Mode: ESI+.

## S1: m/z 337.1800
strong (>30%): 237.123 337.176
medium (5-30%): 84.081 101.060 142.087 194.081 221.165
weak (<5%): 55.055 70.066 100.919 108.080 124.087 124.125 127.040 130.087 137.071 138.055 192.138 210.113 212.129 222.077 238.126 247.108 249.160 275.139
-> Fragments with one fitting formula: 142.087 C7H12NO2+, 130.087 C6H12NO2+, 84.081 C5H10N+, 70.066 C4H8N+, 55.055 C4H7+. Often a marker: 84.081 (lysine or pipecolate immonium); isomers are possible. No formula scored well. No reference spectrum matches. Retention time: 2.5 min.

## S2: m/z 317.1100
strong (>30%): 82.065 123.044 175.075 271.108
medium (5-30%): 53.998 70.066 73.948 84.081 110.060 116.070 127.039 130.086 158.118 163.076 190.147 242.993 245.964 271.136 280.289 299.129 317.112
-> Fragments with one fitting formula: 158.118 C8H16NO2+, 110.060 C6H8NO+, 84.081 C5H10N+, 82.065 C5H8N+, 70.066 C4H8N+. Often a marker: 84.081 (lysine or pipecolate immonium), 70.066 (proline immonium); isomers are possible. No formula scored well. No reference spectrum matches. Retention time: 2.5 min.

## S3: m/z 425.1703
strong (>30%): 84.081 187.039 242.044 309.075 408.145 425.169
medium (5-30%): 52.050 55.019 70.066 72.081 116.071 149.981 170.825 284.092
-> Mass differences fit NH3 to 408.145. Fragments: 408.145 C23H22NO6+, 242.044 C13H8NO4+, 187.039 C11H7O3+. Ion C23H25N2O6+, likely [M+H]+ of C23H24N2O6; structure open. Retention time: 2.6 min.

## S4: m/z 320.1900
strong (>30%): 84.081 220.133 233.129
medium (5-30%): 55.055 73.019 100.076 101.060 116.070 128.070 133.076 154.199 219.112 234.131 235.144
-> Fragments with one fitting formula: 133.076 C8H9N2+, 116.070 C5H10NO2+, 84.081 C5H10N+, 55.055 C4H7+. Often a marker: 84.081 (lysine or pipecolate immonium); isomers are possible. No formula scored well. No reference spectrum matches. Retention time: 2.6 min.

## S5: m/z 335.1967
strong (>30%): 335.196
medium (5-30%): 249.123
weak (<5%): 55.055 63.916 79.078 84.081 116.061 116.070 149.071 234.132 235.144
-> Formula candidates: C18H27N2O4+ (score 0.75, explains 75%). If right, neutral C18H26N2O4, [M+H]+. Under C18H27N2O4+: assigned ions: 249.123 C13H17N2O3+, 235.144 C13H19N2O2+, 84.081 C5H10N+. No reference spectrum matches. Retention time: 2.7 min.

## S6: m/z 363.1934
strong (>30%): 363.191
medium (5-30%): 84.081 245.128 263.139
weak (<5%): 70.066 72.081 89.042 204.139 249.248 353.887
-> Fragments with one fitting formula: 84.081 C5H10N+, 72.081 C4H10N+, 70.066 C4H8N+. Often a marker: 84.081 (lysine or pipecolate immonium), 70.066 (proline immonium); isomers are possible. Formula candidates: C16H31N2O5S+ (score 0.17, explains 84%). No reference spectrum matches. Retention time: 2.7 min.

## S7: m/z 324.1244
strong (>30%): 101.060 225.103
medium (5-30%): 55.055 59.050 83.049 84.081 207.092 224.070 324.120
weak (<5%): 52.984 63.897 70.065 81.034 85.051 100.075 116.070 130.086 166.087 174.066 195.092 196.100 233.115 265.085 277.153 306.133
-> Fragments with one fitting formula: 84.081 C5H10N+, 83.049 C5H7O+, 59.050 C3H7O+, 55.055 C4H7+. Formula candidates: C16H22NO4S+ (score 0.13, explains 84%). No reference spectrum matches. Retention time: 2.7 min.

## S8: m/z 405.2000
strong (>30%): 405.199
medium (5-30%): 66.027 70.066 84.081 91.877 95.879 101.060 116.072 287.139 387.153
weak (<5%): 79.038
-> Fragments with one fitting formula: 116.072 C5H10NO2+, 101.060 C5H9O2+, 84.081 C5H10N+, 70.066 C4H8N+. Often a marker: 84.081 (lysine or pipecolate immonium), 70.066 (proline immonium); isomers are possible. No formula scored well. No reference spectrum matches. Retention time: 2.8 min.

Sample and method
Organism or sample type: Rattus norvegicus
Mass spectrometer: Q Exactive
Preparation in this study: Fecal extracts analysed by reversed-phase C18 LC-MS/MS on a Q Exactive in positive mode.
Material: feces
Treatment: control diet
Title: ONR Primary - Rat - fecal
Keywords: ONR, Stool, metabolomics, sleep, GNPS
